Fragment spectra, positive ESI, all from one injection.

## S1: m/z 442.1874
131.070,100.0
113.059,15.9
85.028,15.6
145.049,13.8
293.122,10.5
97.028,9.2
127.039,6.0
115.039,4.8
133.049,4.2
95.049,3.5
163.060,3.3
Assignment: By mass alone: 145.049 C6H9O4+, 131.070 C6H11O3+, 127.039 C6H7O3+, 113.059 C6H9O2+, 97.028 C5H5O2+, 85.028 C4H5O2+. Formula candidates: C21H32NO7S+ 0.19. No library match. Eluted at 0.6 min.

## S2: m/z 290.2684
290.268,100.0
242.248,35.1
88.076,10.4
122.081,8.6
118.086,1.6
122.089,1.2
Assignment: Ion formula C16H36NO3+; adduct and structure open. Eluted at 4.5 min.
Possible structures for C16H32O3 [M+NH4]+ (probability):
- 16-hydroxypalmitic acid, O=C(O)CCCCCCCCCCCCCCCO, p=27%
- other, p=73%
Peak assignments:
- 88.076 = C4H10NO+
- 118.086 = C5H12NO2+
- 122.081 = C4H12NO3+
- 242.248 = C15H32NO+ loss of CH4O2
- 290.268 = C16H36NO3+ (precursor)

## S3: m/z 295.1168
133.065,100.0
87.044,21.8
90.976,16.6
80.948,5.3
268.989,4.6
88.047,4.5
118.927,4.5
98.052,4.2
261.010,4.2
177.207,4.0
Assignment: Ion formula probably C15H19O6+. Eluted at 4.8 min.
Peak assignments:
- 87.044 = C4H7O2+
- 133.065 = C9H9O+

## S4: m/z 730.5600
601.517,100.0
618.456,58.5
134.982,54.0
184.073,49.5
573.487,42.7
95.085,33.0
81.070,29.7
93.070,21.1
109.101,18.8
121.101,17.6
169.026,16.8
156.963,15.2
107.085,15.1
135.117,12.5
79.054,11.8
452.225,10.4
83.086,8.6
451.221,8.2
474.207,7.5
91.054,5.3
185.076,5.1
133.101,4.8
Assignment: Mass differences fit C5H7NO3 to 601.517. By mass alone: 135.117 C10H15+, 121.101 C9H13+, 109.101 C8H13+, 107.085 C8H11+, 95.085 C7H11+, 93.070 C7H9+, 91.054 C7H7+, 83.086 C6H11+, 81.070 C6H9+, 79.054 C6H7+. No confident formula. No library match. Eluted at 7.7 min.

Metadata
Sample origin: Cucumis melo
Acquired on: Q Exactive
Time: 5 days
Material: root, middle section
Treatment: Bacillus velezensis FZB42
Genotype: FZB42 bmyA mutant
Title: bacterized roots
Keywords: Bacterized melon roots
